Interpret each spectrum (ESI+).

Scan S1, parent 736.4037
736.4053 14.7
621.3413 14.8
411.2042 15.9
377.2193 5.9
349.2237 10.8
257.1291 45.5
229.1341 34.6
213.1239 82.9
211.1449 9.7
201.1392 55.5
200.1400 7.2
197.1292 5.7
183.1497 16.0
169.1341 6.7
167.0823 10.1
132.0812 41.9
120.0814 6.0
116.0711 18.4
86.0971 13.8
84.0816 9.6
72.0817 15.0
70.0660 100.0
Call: Best ion formula, uncertain: C38H54N7O8+. Estimated probability 0.56. Observed at 10.8 min.
Peak formulas, by exact mass: 736.4053 precursor; 621.3413 C33H45N6O6+; 411.2042 C22H27N4O4+; 257.1291 C15H17N2O2+; 229.1341 C14H17N2O+; 213.1239 C10H17N2O3+; 211.1449 C11H19N2O2+; 201.1392 C13H17N2+; 200.1400 C9H18N3O2+; 197.1292 C10H17N2O2+; 183.1497 C10H19N2O+; 169.1341 C9H17N2O+; 167.0823 C8H11N2O2+; 132.0812 C9H10N+; 120.0814 C8H10N+; 116.0711 C5H10NO2+; 86.0971 C5H12N+; 84.0816 C5H10N+; 72.0817 C4H10N+; 70.0660 C4H8N+

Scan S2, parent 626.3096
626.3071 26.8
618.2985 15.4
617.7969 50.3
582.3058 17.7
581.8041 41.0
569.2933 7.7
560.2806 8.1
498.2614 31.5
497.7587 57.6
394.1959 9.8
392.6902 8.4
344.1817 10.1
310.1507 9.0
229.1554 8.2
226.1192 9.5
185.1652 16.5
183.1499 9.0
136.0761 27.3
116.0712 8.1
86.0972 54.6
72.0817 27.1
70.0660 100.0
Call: By mass alone: 136.0761 C8H10NO+, 116.0712 C5H10NO2+, 86.0972 C5H12N+. Often a marker: 136.0761 (tyrosine immonium), 86.0972 (leucine or isoleucine immonium); isomers are possible. Formula: undetermined. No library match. Observed at 10.7 min.

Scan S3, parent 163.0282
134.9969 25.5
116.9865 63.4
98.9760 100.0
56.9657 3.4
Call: Likely inorganic or metal-containing ion. Estimated probability 0.80. Observed at 10.8 min.

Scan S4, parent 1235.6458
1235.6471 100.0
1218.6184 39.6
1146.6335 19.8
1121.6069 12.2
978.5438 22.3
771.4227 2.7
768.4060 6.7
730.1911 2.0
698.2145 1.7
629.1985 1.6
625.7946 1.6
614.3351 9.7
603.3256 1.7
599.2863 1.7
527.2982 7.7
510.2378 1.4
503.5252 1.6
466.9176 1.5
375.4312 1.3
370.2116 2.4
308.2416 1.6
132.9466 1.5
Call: [M+Na]+ of C61H88N12O14; a weak lead is CCC(C)C(NC(=O)C1CCCN1C(=O)CNC(=O)C1CCCN1C(=O)C(Cc1ccccc1)NC(=O)C1CCCN1C(=O)C(Cc1ccc(O)cc1)NC(=O)C(NC(=O)C(N)CC(C)C)C(C)C)C(=O)N1CCCC1C(=O)NC(CC(N)=O)C(=O)O or something close to it. This ion alone may not settle the call. Estimated probability 0.51. Observed at 10.7 min.
Peak formulas, by exact mass: 1235.6471 precursor; 1218.6184 C61H85N11NaO14+ loss of NH3; 503.5252 C25H63N10+; 308.2416 C11H30N7O3+

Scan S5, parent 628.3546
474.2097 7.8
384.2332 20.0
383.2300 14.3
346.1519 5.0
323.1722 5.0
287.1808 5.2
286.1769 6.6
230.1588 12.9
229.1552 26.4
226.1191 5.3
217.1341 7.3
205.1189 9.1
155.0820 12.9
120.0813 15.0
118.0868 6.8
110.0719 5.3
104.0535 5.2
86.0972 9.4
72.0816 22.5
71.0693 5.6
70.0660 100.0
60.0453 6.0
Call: By mass alone: 155.0820 C7H11N2O2+, 120.0813 C8H10N+, 118.0868 C5H12NO2+, 110.0719 C5H8N3+, 86.0972 C5H12N+. Formula: undetermined. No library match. Observed at 10.7 min.

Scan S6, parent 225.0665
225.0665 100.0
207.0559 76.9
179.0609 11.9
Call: [M+H]+ of C13H8N2O2; probably phenazine-1-carboxylic acid, O=C(O)c1cccc2nc3ccccc3nc12 or a near isomer. Likely class: Diazanaphthalenes. Estimated probability 0.88. Observed at 10.8 min.
Peak formulas, by exact mass: 225.0665 precursor; 207.0559 C13H7N2O+ loss of H2O; 179.0609 C12H7N2+ loss of CH2O2
Chance of each structure for C13H8N2O2 [M+H]+: phenazine-1-carboxylic acid, O=C(O)c1cccc2nc3ccccc3nc12 (0.48); something else (0.52)

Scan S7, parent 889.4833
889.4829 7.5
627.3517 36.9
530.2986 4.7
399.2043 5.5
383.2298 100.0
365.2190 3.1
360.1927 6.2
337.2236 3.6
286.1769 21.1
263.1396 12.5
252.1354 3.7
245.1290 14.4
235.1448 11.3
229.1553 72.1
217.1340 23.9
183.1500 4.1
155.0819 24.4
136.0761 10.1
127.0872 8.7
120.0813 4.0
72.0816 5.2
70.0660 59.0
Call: [M+H]+ of C46H64N8O10; a weak lead is CCC(C)C(NC(=O)C1CCCN1C(=O)CNC(=O)C1CCCN1C(=O)C(Cc1ccccc1)NC(=O)C1CCCN1C(=O)C(Cc1ccc(O)cc1)NC(=O)C(N)C(C)C)C(=O)O or something close to it. Likely class: Carboxylic acids and derivatives. Estimated probability 0.52. Observed at 10.7 min.
Peak formulas, by exact mass: 889.4829 precursor; 627.3517 C32H47N6O7+; 360.1927 C19H26N3O4+; 286.1769 C13H24N3O4+; 263.1396 C14H19N2O3+; 245.1290 C14H17N2O2+; 235.1448 C13H19N2O2+; 229.1553 C11H21N2O3+; 217.1340 C13H17N2O+; 183.1500 C10H19N2O+; 155.0819 C7H11N2O2+; 136.0761 C8H10NO+; 127.0872 C6H11N2O+; 120.0813 C8H10N+; 72.0816 C4H10N+; 70.0660 C4H8N+
Chance of each structure for C46H64N8O10 [M+H]+: CCC(C)C(NC(=O)C1CCCN1C(=O)CNC(=O)C1CCCN1C(=O)C(Cc1ccccc1)NC(=O)C1CCCN1C(=O)C(Cc1ccc(O)cc1)NC(=O)C(N)C(C)C)C(=O)O (0.23); CCC(C)C(NC(=O)C1CCCN1C(=O)CNC(=O)C1CCCN1C(=O)C(Cc1ccccc1)NC(=O)C1CCCN1C(=O)C(NC(=O)C(N)Cc1ccc(O)cc1)C(C)C)C(=O)O (in silico) (0.03); something else (0.74)

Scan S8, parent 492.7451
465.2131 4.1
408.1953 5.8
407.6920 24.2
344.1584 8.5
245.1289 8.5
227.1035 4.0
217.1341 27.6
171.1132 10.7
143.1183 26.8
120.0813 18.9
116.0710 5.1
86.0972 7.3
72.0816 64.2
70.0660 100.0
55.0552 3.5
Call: By mass alone: 171.1132 C8H15N2O2+, 143.1183 C7H15N2O+, 120.0813 C8H10N+, 116.0710 C5H10NO2+, 86.0972 C5H12N+. Often a marker: 120.0813 (phenylalanine immonium); isomers are possible. Formula: undetermined. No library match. Observed at 10.8 min.

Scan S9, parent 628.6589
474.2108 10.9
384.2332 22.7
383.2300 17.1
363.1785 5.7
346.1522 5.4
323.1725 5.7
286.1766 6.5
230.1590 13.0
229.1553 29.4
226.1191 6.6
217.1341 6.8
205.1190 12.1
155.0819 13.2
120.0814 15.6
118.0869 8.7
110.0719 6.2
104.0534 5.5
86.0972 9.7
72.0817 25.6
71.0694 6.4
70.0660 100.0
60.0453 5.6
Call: By mass alone: 155.0819 C7H11N2O2+, 120.0814 C8H10N+, 118.0869 C5H12NO2+, 110.0719 C5H8N3+, 86.0972 C5H12N+. Often a marker: 120.0814 (phenylalanine immonium); isomers are possible. Formula: undetermined. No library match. Observed at 10.8 min.

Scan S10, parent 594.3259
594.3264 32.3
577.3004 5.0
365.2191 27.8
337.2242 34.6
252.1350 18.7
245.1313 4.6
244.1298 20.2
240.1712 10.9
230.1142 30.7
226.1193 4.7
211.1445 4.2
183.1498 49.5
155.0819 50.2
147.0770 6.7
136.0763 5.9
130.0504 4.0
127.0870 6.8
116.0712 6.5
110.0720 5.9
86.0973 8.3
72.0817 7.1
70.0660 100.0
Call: [M+H]+ of C27H43N7O8; a weak lead is CCC(C)C(NC(=O)C1CCCN1C(=O)CNC(=O)C1CCCN1)C(=O)N1CCCC1C(=O)NC(CC(N)=O)C(=O)O or something close to it. Estimated probability 0.52. Observed at 10.7 min.
Peak formulas, by exact mass: 594.3264 precursor; 577.3004 C27H41N6O8+ loss of NH3; 252.1350 C12H18N3O3+; 244.1298 C10H18N3O4+; 240.1712 C12H22N3O2+; 230.1142 C9H16N3O4+; 226.1193 C10H16N3O3+; 211.1445 C11H19N2O2+; 183.1498 C10H19N2O+; 155.0819 C7H11N2O2+; 147.0770 C5H11N2O3+; 136.0763 C8H10NO+; 130.0504 C5H8NO3+; 127.0870 C6H11N2O+; 116.0712 C5H10NO2+; 110.0720 C5H8N3+; 86.0973 C5H12N+; 72.0817 C4H10N+; 70.0660 C4H8N+
Chance of each structure for C27H43N7O8 [M+H]+: CCC(C)C(NC(=O)C1CCCN1C(=O)CNC(=O)C1CCCN1)C(=O)N1CCCC1C(=O)NC(CC(N)=O)C(=O)O (0.35); something else (0.65)

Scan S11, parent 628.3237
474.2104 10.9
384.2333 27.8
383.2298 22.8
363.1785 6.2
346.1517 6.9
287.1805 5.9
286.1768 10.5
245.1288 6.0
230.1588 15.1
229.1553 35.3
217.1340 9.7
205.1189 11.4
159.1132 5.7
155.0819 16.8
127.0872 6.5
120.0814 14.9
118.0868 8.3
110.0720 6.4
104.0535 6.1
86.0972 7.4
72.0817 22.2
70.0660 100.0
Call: By mass alone: 159.1132 C7H15N2O2+, 155.0819 C7H11N2O2+, 127.0872 C6H11N2O+, 120.0814 C8H10N+, 118.0868 C5H12NO2+, 110.0720 C5H8N3+, 86.0972 C5H12N+. Formula: undetermined. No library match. Observed at 10.8 min.

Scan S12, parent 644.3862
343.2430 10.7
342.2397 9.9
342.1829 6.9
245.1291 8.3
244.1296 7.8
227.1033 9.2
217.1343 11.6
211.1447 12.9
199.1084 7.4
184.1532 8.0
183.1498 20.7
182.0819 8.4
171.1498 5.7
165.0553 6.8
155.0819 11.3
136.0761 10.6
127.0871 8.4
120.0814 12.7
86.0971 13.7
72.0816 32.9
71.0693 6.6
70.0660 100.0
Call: Best ion formula, uncertain: C33H51N6O7+. What was isolated is the M+1 isotope of that ion. Estimated probability 0.65. Observed at 10.8 min.

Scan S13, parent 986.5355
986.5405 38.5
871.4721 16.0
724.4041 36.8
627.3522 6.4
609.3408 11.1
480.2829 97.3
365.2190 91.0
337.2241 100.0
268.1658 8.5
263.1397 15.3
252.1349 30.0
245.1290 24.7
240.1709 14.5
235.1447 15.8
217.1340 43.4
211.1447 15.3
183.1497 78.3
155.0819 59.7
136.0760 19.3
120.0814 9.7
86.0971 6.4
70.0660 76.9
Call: [M+H]+ of C51H71N9O11; a weak lead is CCC(C)C(NC(=O)C1CCCN1C(=O)CNC(=O)C1CCCN1C(=O)C(Cc1ccccc1)NC(=O)C1CCCN1C(=O)C(Cc1ccc(O)cc1)NC(=O)C(N)C(C)C)C(=O)N1CCCC1C(=O)O or something close to it. Estimated probability 0.51. Observed at 10.7 min.
Peak formulas, by exact mass: 986.5405 precursor; 871.4721 C46H63N8O9+; 268.1658 C13H22N3O3+; 263.1397 C14H19N2O3+; 252.1349 C12H18N3O3+; 245.1290 C14H17N2O2+; 240.1709 C12H22N3O2+; 235.1447 C13H19N2O2+; 217.1340 C13H17N2O+; 211.1447 C11H19N2O2+; 183.1497 C10H19N2O+; 155.0819 C7H11N2O2+; 136.0760 C8H10NO+; 120.0814 C8H10N+; 86.0971 C5H12N+; 70.0660 C4H8N+
Chance of each structure for C51H71N9O11 [M+H]+: CCC(C)C(NC(=O)C1CCCN1C(=O)CNC(=O)C1CCCN1C(=O)C(Cc1ccccc1)NC(=O)C1CCCN1C(=O)C(Cc1ccc(O)cc1)NC(=O)C(N)C(C)C)C(=O)N1CCCC1C(=O)O (0.35); something else (0.65)

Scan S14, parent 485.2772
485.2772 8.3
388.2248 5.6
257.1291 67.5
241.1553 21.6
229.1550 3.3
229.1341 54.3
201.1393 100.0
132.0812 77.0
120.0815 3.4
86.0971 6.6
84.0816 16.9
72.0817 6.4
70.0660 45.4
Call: Ion C26H37N4O5+, likely [M+H]+ of C26H36N4O5; structure open. Likely class: Carboxylic acids and derivatives. Estimated probability 0.85. Observed at 10.7 min.
Peak formulas, by exact mass: 485.2772 precursor; 388.2248 C21H30N3O4+ loss of C5H7NO; 257.1291 C15H17N2O2+; 241.1553 C12H21N2O3+; 229.1341 C14H17N2O+; 201.1393 C13H17N2+; 132.0812 C9H10N+; 86.0971 C5H12N+; 84.0816 C5H10N+; 72.0817 C4H10N+; 70.0660 C4H8N+

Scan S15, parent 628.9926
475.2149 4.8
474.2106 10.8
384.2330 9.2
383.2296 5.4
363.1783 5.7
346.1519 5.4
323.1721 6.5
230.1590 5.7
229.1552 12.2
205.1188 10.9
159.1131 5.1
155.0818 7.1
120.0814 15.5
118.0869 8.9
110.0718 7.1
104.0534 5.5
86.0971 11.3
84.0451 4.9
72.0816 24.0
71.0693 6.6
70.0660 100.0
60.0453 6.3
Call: By mass alone: 159.1131 C7H15N2O2+, 155.0818 C7H11N2O2+, 120.0814 C8H10N+, 118.0869 C5H12NO2+, 110.0718 C5H8N3+, 86.0971 C5H12N+. Often a marker: 120.0814 (phenylalanine immonium); isomers are possible. Formula: undetermined. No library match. Observed at 10.8 min.

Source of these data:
Organism or sample type: Pseudomonas frederiksbergensis
Instrument: Q Exactive
Preparation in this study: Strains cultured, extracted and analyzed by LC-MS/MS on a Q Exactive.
Sample metadata: strain: OS210
Project: Tiny Earth JGI strains Batch 1
